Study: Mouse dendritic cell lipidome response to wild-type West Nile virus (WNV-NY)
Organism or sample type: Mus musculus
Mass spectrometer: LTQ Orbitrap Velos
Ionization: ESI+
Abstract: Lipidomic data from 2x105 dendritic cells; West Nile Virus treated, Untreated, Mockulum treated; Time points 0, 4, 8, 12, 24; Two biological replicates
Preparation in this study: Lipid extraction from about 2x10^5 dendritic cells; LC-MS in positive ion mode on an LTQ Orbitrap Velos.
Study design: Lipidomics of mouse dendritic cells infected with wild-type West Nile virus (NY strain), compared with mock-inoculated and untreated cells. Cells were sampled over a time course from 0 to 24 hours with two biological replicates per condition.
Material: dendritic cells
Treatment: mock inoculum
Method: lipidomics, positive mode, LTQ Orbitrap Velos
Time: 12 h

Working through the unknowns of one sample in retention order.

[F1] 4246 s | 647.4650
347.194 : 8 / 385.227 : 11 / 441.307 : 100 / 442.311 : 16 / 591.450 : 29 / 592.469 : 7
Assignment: Composition C42H64O3P+; not identified further. This scan alone may not settle the call.

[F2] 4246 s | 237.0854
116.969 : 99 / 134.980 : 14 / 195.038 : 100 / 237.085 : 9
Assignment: Reads as calcium adduct ion (CaC8H21O3S+). (p = 0.93)

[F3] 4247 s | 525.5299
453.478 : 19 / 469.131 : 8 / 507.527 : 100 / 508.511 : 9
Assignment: Ion formula probably C34H69O3+. This scan alone may not settle the call.

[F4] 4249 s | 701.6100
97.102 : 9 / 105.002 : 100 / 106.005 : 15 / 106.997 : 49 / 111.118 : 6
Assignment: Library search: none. No formula scored well. Fragments with one fitting formula: 111.118 C8H15+, 97.102 C7H13+.

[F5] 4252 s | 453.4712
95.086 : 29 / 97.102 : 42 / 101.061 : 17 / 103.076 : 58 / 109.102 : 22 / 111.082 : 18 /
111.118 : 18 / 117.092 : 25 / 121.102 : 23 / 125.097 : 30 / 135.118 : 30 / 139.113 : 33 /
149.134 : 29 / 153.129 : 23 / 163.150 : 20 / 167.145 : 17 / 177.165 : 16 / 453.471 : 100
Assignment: Tentatively methyl nonacosanoate, CCCCCCCCCCCCCCCCCCCCCCCCCCCCC(=O)OC or a related isomer (C30H60O2, [M+H]+). Class: Fatty Acyls. (p = 0.51).
Fragment ions: 95.086: C7H11+; 97.102: C7H13+; 101.061: C5H9O2+; 103.076: C5H11O2+; 109.102: C8H13+; 111.082: C7H11O+; 111.118: C8H15+; 117.092: C6H13O2+; 121.102: C9H13+; 125.097: C8H13O+; 135.118: C10H15+; 139.113: C9H15O+; 149.134: C11H17+; 153.129: C10H17O+; 163.150: C12H19+; 167.145: C11H19O+; 177.165: C13H21+; 453.471: C30H61O2+ precursor
Structure candidates for C30H60O2 [M+H]+, most likely first: methyl nonacosanoate, CCCCCCCCCCCCCCCCCCCCCCCCCCCCC(=O)OC: 37%; ethyl octacosanoate, CCCCCCCCCCCCCCCCCCCCCCCCCCCC(=O)OCC: 6%; Octyl docosanoate, CCCCCCCCCCCCCCCCCCCCCC(=O)OCCCCCCCC: 4%; something else: 53%

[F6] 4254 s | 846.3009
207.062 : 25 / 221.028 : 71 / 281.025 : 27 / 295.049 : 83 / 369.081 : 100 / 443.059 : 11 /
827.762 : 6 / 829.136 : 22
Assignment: Reads as siloxane background ion. This scan alone may not settle the call. (p = 0.93)

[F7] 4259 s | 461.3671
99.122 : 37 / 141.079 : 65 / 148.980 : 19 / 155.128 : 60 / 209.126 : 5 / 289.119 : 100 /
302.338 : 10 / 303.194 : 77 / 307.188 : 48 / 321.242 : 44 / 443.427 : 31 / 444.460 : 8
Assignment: Ion formula probably C29H49O4+. This scan alone may not settle the call. Some main peaks are unassigned, so the spectrum may be mixed.

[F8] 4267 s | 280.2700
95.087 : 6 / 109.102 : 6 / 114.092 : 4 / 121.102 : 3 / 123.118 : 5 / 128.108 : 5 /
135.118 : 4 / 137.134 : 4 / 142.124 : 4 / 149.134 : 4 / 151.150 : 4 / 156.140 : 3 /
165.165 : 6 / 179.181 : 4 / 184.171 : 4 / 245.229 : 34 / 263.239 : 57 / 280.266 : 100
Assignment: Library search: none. No formula scored well.

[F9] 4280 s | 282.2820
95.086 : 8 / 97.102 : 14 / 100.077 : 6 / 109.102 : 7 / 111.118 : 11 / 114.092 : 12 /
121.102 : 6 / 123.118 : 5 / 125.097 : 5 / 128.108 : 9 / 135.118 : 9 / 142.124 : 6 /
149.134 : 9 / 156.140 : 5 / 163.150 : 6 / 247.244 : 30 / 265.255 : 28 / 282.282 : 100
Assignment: Tentatively the lipid FA 18:1 amide (C18H35NO, [M+H]+). (p = 0.53).
Fragment ions: 95.086: C7H11+; 97.102: C7H13+; 100.077: C5H10NO+; 109.102: C8H13+; 111.118: C8H15+; 114.092: C6H12NO+; 121.102: C9H13+; 123.118: C9H15+; 125.097: C8H13O+; 128.108: C7H14NO+; 135.118: C10H15+; 142.124: C8H16NO+; 149.134: C11H17+; 156.140: C9H18NO+; 247.244: C18H31+ (H2O + NH3 lost); 265.255: C18H33O+ (NH3 lost); 282.282: C18H36NO+ precursor

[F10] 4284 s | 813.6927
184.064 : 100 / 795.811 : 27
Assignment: Likely formula C47H93N2O6P ([M+H]+, ion C47H94N2O6P+). This scan alone may not settle the call. (p = 0.72).
Fragment ions: 184.064: C11H8N2O+•

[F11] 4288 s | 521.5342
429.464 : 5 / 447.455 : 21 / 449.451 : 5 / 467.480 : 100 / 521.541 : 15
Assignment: Reads as inorganic or metal-containing ion. This scan alone may not settle the call. (p = 0.78)

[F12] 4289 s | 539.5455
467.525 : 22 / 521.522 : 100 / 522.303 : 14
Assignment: Ion formula probably C35H71O3+. Another ion of the same compound would help confirm this. Some main peaks are unassigned, so the spectrum may be mixed.

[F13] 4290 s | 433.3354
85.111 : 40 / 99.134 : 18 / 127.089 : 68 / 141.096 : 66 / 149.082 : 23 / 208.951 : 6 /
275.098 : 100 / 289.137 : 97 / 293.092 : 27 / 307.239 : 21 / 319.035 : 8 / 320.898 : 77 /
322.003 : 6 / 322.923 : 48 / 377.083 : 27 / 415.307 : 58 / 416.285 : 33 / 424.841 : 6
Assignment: Ion formula probably C27H45O4+. Some main peaks are unassigned, so the spectrum may be mixed.

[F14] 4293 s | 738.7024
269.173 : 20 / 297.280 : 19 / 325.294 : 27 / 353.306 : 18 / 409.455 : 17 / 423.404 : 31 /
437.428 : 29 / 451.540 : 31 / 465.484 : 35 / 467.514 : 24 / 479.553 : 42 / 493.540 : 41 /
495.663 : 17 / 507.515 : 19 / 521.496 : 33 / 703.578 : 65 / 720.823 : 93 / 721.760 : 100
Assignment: Ion formula probably C46H92NO5+. This scan alone may not settle the call.

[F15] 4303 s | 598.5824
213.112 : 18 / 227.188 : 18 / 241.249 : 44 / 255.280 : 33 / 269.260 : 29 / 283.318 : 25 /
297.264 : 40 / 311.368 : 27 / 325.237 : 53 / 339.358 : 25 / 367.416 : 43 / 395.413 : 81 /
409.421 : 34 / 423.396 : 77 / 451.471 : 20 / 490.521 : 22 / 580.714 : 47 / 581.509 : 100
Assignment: Ion formula probably C37H76NO4+. This scan alone may not settle the call.

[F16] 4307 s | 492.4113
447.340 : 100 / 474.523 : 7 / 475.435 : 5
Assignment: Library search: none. Candidate ion formulas, none certain: C30H54NO4+ 0.12.

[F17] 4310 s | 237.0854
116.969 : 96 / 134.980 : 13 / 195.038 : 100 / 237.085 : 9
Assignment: Reads as calcium adduct ion (CaC8H21O3S+). (p = 0.93)

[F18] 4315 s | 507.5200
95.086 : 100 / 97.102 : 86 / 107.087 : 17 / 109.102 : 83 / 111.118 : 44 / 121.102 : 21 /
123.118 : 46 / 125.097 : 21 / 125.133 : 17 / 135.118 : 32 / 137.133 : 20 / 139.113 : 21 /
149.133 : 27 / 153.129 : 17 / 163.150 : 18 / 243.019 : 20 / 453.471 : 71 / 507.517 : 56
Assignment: Ion formula probably C34H67O2+. (p = 0.78).
Fragment ions: 95.086: C7H11+; 97.102: C7H13+; 107.087: C8H11+; 109.102: C8H13+; 111.118: C8H15+; 121.102: C9H13+; 123.118: C9H15+; 125.097: C8H13O+; 125.133: C9H17+; 135.118: C10H15+; 137.133: C10H17+; 139.113: C9H15O+; 149.133: C11H17+; 153.129: C10H17O+; 163.150: C12H19+; 453.471: C30H61O2+ (C4H6 lost); 507.517: C34H67O2+ precursor

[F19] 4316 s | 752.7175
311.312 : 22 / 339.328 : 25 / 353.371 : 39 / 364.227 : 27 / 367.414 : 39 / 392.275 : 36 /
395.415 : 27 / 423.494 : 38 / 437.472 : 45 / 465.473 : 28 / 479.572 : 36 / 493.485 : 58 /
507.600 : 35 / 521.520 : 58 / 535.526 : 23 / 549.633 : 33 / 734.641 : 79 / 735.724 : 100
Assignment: Ion formula probably C47H94NO5+. This scan alone may not settle the call.

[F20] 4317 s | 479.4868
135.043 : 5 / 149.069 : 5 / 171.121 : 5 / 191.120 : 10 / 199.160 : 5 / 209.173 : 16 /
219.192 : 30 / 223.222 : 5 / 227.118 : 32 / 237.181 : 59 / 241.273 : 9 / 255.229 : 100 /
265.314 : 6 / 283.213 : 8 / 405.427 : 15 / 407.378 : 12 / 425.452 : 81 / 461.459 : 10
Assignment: Ion formula probably C32H63O2+. This scan alone may not settle the call. Some main peaks are unassigned, so the spectrum may be mixed.

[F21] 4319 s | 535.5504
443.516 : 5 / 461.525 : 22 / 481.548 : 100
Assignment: Reads as inorganic or metal-containing ion. (p = 0.80)

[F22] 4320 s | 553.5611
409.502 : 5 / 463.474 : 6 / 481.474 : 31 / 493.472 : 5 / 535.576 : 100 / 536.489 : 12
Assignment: Ion formula probably C36H73O3+. Another ion of the same compound would help confirm this. Some main peaks are unassigned, so the spectrum may be mixed.

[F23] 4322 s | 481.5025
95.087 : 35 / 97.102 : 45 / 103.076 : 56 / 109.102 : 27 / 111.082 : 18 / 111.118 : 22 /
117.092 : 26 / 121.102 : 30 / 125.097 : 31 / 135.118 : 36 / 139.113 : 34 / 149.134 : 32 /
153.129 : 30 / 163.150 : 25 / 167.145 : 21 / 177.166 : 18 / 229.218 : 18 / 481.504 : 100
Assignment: Tentatively Methyl hentriacontanoate, CCCCCCCCCCCCCCCCCCCCCCCCCCCCCCC(=O)OC or a related isomer (C32H64O2, [M+H]+). (p = 0.51).
Fragment ions: 95.087: C7H11+; 97.102: C7H13+; 103.076: C5H11O2+; 109.102: C8H13+; 111.082: C7H11O+; 111.118: C8H15+; 117.092: C6H13O2+; 121.102: C9H13+; 125.097: C8H13O+; 135.118: C10H15+; 139.113: C9H15O+; 149.134: C11H17+; 153.129: C10H17O+; 163.150: C12H19+; 167.145: C11H19O+; 177.166: C13H21+; 229.218: C14H29O2+; 481.504: C32H65O2+ precursor
Structure candidates for C32H64O2 [M+H]+, most likely first: Methyl hentriacontanoate, CCCCCCCCCCCCCCCCCCCCCCCCCCCCCCC(=O)OC: 21%; ethyl triacontanoate, CCCCCCCCCCCCCCCCCCCCCCCCCCCCCC(=O)OCC: 5%; hexyl hexacosanoate, CCCCCCCCCCCCCCCCCCCCCCCCCC(=O)OCCCCCC: 4%; something else: 70%

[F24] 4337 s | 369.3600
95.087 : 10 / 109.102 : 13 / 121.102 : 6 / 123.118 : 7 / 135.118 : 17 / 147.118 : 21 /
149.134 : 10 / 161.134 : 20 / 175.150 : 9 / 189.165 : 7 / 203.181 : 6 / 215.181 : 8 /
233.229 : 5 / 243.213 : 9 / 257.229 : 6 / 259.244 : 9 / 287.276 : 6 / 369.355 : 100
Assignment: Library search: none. No formula scored well. Fragments with one fitting formula: 161.134 C12H17+, 149.134 C11H17+, 147.118 C11H15+, 135.118 C10H15+, 123.118 C9H15+, 121.102 C9H13+, 109.102 C8H13+, 95.087 C7H11+.

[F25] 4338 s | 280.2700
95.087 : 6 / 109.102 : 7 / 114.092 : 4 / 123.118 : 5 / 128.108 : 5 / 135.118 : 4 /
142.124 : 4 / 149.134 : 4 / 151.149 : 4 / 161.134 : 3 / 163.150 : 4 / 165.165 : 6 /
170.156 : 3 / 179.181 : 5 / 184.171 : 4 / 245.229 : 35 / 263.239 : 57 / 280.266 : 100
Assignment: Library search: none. No formula scored well.
